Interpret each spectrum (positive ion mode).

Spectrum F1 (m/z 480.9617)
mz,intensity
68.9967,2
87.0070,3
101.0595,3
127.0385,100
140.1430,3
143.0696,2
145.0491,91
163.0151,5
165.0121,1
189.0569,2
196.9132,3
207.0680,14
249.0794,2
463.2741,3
By mass alone: 145.0491 C6H9O4+, 127.0385 C6H7O3+. Formula: undetermined. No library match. Elutes at 7.0 min.

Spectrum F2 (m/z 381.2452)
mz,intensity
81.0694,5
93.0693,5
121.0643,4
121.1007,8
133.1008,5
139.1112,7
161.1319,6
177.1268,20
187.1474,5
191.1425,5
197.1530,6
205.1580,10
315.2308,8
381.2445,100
Ranked ion formulas (unconfirmed): C22H37O3S+ 0.70. Under C22H37O3S+: fragments: 315.2308 C21H31O2+, 205.1580 C14H21O+, 197.1530 C12H21O2+, 191.1425 C13H19O+, 187.1474 C14H19+, 177.1268 C12H17O+, 161.1319 C12H17+, 139.1112 C9H15O+, 133.1008 C10H13+, 121.1007 C9H13+, 121.0643 C8H9O+, 93.0693 C7H9+, 81.0694 C6H9+. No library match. Elutes at 6.9 min.

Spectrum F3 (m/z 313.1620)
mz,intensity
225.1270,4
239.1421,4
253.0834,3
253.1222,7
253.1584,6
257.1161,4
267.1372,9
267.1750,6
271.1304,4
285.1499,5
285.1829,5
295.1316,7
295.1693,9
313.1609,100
Tentative composition C14H26NaO6+. A better scan would help confirm this. Elutes at 6.5 min.

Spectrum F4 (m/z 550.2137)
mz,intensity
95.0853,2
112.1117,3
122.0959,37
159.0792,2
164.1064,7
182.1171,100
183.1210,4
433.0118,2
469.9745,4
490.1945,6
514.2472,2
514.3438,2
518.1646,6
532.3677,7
By mass alone: 164.1064 C10H14NO+, 122.0959 C8H12N+. Formula: undetermined. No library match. Elutes at 6.7 min.

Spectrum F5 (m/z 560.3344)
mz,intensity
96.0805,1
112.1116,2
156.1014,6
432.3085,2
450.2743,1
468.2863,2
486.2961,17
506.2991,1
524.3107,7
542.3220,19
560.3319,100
Mass differences fit H2O to 542.3220, 2 H2O to 524.3107. Ranked ion formulas (unconfirmed): C28H51NO8P+ 0.69; C33H47NNaO5+ 0.19. Top candidate: [M+H]+ of C28H50NO8P. Under C28H51NO8P+: fragment formulas: 542.3220 C28H49NO7P+, 524.3107 C28H47NO6P+, 486.2961 C25H45NO6P+, 468.2863 C25H43NO5P+, 450.2743 C25H41NO4P+, 432.3085 C26H42NO4+, 156.1014 C8H14NO2+, 112.1116 C7H14N+, 96.0805 C6H10N+. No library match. Elutes at 6.7 min.

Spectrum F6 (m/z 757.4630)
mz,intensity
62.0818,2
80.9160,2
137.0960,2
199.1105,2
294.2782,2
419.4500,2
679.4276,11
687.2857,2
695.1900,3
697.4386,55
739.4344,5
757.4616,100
Tentative composition C42H65N2O10+. A better scan would help confirm this. Elutes at 7.2 min.
Assigned peaks: 679.4276 = C40H59N2O7+ (C2H6O3 lost); 697.4386 = C40H61N2O8+ (C2H4O2 lost); 757.4616 = C42H65N2O10+ precursor

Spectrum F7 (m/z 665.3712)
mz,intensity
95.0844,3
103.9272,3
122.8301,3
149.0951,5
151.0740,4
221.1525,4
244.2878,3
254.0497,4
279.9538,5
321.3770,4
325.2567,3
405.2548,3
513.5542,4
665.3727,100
Composition C30H58NaO14+; not identified further. This ion alone may not settle the call. Elutes at 7.3 min.

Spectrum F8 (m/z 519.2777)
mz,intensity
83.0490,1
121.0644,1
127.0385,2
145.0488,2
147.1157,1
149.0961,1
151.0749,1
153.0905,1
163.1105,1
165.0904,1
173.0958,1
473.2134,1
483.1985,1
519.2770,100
Likely formula C23H44O11 ([M+Na]+, ion C23H44NaO11+). This ion alone may not settle the call. Elutes at 6.5 min.
Assigned peaks: 83.0490 = C5H7O+; 121.0644 = C8H9O+; 127.0385 = C6H7O3+; 145.0488 = C6H9O4+; 147.1157 = C11H15+; 149.0961 = C10H13O+; 151.0749 = C9H11O2+; 153.0905 = C9H13O2+; 163.1105 = C11H15O+; 165.0904 = C10H13O2+; 173.0958 = C12H13O+; 519.2770 = C23H44NaO11+ precursor

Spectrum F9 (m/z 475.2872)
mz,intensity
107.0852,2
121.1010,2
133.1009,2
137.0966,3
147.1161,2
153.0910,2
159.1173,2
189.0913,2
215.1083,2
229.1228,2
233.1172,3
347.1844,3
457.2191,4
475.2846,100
Likely formula C22H44O9 ([M+Na]+, ion C22H44NaO9+). This ion alone may not settle the call. Elutes at 7.4 min.
Assigned peaks: 107.0852 = C8H11+; 121.1010 = C9H13+; 133.1009 = C10H13+; 147.1161 = C11H15+; 153.0910 = C9H13O2+; 189.0913 = C12H13O2+; 233.1172 = C14H17O3+; 475.2846 = C22H44NaO9+ precursor

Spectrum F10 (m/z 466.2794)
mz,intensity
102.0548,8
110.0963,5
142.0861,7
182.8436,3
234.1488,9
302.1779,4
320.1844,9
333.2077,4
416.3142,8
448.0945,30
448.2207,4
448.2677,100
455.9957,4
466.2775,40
Tentative composition C25H40NO7+. Elutes at 6.7 min.
Assigned peaks: 102.0548 = C4H8NO2+; 110.0963 = C7H12N+; 142.0861 = C7H12NO2+; 234.1488 = C14H20NO2+; 320.1844 = C18H26NO4+; 448.2677 = C25H38NO6+ (H2O lost); 466.2775 = C25H40NO7+ precursor

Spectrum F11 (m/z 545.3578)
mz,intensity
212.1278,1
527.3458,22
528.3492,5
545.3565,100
Tentative composition C31H49N2O6+. Elutes at 6.6 min.
Assigned peaks: 527.3458 = C31H47N2O5+ (H2O lost); 545.3565 = C31H49N2O6+ precursor

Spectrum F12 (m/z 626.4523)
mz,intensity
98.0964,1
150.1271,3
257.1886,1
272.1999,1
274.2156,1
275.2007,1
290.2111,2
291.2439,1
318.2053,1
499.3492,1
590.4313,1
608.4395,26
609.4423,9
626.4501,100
Tentative composition C37H60N3O5+. Elutes at 7.2 min.
Assigned peaks: 150.1271 = C10H16N+; 257.1886 = C18H25O+; 272.1999 = C18H26NO+; 274.2156 = C18H28NO+; 290.2111 = C18H28NO2+; 590.4313 = C37H56N3O3+ (2 H2O lost); 608.4395 = C37H58N3O4+ (H2O lost); 626.4501 = C37H60N3O5+ precursor

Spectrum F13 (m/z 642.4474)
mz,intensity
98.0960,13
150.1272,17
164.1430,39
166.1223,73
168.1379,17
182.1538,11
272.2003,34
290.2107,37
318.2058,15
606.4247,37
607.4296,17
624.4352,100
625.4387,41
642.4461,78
Likely formula C37H59N3O6 ([M+H]+, ion C37H60N3O6+). Elutes at 7.6 min.
Assigned peaks: 98.0960 = C6H12N+; 150.1272 = C10H16N+; 164.1430 = C11H18N+; 166.1223 = C10H16NO+; 168.1379 = C10H18NO+; 182.1538 = C11H20NO+; 272.2003 = C18H26NO+; 290.2107 = C18H28NO2+; 318.2058 = C19H28NO3+; 606.4247 = C37H56N3O4+ (2 H2O lost); 624.4352 = C37H58N3O5+ (H2O lost); 642.4461 = C37H60N3O6+ precursor

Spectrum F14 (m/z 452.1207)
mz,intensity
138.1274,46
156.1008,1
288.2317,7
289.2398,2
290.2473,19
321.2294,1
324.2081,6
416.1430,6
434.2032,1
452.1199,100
Mass differences fit HCl to 416.1430. By mass alone: 138.1274 C9H16N+. Formula: undetermined. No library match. Elutes at 7.1 min.

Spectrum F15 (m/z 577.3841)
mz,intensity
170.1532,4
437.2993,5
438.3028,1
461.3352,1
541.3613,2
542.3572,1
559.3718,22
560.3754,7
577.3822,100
Tentative composition C32H53N2O7+. Elutes at 6.8 min.
Assigned peaks: 170.1532 = C10H20NO+; 437.2993 = C24H41N2O5+; 461.3352 = C27H45N2O4+; 541.3613 = C32H49N2O5+ (2 H2O lost); 559.3718 = C32H51N2O6+ (H2O lost); 577.3822 = C32H53N2O7+ precursor

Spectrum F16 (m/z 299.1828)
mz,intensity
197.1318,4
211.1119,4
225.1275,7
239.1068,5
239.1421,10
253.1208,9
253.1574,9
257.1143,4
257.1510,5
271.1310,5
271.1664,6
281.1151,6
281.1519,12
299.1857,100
Reads as calcium adduct ion (CaC14H31N2S+). Elutes at 7.0 min.

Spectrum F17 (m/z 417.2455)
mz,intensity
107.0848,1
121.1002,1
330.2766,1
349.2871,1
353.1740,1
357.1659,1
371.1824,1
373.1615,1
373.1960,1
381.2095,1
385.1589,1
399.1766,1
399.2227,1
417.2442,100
Composition C19H38NaO8+; not identified further. This ion alone may not settle the call. Elutes at 6.7 min.

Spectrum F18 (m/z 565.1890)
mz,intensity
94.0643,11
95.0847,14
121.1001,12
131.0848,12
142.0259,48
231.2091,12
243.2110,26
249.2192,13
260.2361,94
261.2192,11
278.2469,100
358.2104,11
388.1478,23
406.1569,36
By mass alone: 131.0848 C10H11+, 95.0847 C7H11+, 94.0643 C6H8N+. Formula: undetermined. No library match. Elutes at 6.9 min.

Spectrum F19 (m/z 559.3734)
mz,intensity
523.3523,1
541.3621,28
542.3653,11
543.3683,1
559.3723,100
Tentative composition C32H51N2O6+. Elutes at 6.8 min.
Assigned peaks: 523.3523 = C32H47N2O4+ (2 H2O lost); 541.3621 = C32H49N2O5+ (H2O lost); 559.3723 = C32H51N2O6+ precursor
Ranked candidates for C32H50N2O6 [M+H]+: 0.12 CC1CC(C)CC(C)C(O)C(C#N)=CC=CCC(C2CCCC2C(=O)N2CCOCC2)OC(=O)CC(O)C(C)C1; 0.04 CC1(C)CC(C(CC(=O)O)NC(=O)CON=C2C=C3CCC4C(CCC5(C)C4CCC5(C)O)C3(C)CC2)CCO1; 0.84 something else

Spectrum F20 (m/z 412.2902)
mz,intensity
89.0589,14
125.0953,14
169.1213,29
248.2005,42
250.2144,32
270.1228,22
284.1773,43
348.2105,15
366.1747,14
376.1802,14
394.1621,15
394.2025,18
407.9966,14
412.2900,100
Composition C19H42NO8+; not identified further. A better scan would help confirm this. Elutes at 6.7 min.

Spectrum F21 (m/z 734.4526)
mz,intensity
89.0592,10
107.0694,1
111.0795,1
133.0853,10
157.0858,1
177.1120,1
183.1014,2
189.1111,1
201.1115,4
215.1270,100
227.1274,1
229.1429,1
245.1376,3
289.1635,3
Likely formula C33H64O16 ([M+NH4]+, ion C33H68NO16+). Elutes at 6.8 min.
Assigned peaks: 89.0592 = C4H9O2+; 133.0853 = C6H13O3+; 201.1115 = C10H17O4+; 215.1270 = C11H19O4+

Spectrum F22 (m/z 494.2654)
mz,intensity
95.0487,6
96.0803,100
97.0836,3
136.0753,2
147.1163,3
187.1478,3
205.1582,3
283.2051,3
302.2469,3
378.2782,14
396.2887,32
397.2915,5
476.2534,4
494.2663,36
Mass differences fit H3PO4 to 396.2887. By mass alone: 96.0803 C6H10N+, 95.0487 C6H7O+. Formula: undetermined. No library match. Elutes at 6.8 min.

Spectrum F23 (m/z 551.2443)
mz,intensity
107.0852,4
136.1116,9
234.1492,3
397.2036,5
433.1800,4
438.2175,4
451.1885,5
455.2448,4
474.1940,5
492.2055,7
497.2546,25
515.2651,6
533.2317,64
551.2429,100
Mass differences fit H2O to 533.2317. By mass alone: 136.1116 C9H14N+, 107.0852 C8H11+. Formula: undetermined. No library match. Elutes at 6.4 min.

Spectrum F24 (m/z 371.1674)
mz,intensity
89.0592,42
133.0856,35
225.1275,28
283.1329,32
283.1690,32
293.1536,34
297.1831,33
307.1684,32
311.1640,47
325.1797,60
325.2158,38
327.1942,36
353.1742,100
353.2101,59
By mass alone: 133.0856 C6H13O3+, 89.0592 C4H9O2+. Formula: undetermined. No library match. Elutes at 7.2 min.

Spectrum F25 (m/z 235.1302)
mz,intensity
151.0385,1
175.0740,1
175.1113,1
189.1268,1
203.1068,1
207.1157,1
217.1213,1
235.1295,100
Tentative composition C12H20NaO3+. Elutes at 7.5 min.

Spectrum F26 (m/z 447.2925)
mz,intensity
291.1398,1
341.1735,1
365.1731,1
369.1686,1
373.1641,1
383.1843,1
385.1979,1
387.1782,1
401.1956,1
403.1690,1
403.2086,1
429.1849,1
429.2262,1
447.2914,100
Composition C21H44NaO8+; not identified further. This ion alone may not settle the call. Elutes at 6.5 min.

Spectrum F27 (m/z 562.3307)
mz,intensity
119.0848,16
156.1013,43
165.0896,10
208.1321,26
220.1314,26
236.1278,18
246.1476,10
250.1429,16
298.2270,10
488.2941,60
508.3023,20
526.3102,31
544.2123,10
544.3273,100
By mass alone: 156.1013 C8H14NO2+, 119.0848 C9H11+. Formula: undetermined. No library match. Elutes at 6.7 min.

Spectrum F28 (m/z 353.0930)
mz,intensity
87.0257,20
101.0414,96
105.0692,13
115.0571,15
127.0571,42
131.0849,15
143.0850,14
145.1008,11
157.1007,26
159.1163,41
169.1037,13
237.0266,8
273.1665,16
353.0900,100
By mass alone: 157.1007 C12H13+, 145.1008 C11H13+, 143.0850 C11H11+, 131.0849 C10H11+, 105.0692 C8H9+. Formula: undetermined. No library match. Elutes at 6.5 min.

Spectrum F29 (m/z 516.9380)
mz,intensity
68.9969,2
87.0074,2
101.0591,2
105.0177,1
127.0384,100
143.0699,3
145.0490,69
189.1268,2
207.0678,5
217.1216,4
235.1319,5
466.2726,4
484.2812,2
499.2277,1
By mass alone: 145.0490 C6H9O4+, 127.0384 C6H7O3+. Formula: undetermined. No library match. Elutes at 7.0 min.

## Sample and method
Source given for the study: environmental samples
Mass spectrometer: LTQ Orbitrap Elite
Preparation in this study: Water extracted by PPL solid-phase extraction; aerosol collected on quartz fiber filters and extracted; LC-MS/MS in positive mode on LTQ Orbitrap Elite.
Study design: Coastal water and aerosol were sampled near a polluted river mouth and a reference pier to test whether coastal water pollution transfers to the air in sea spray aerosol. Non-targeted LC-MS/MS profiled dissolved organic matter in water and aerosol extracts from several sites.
Extract: PPL solid-phase extraction
Latitude and longitude as deposited: 32.87 N, 117.26 W
Setting: surf zone
Material: seawater or river water
Method: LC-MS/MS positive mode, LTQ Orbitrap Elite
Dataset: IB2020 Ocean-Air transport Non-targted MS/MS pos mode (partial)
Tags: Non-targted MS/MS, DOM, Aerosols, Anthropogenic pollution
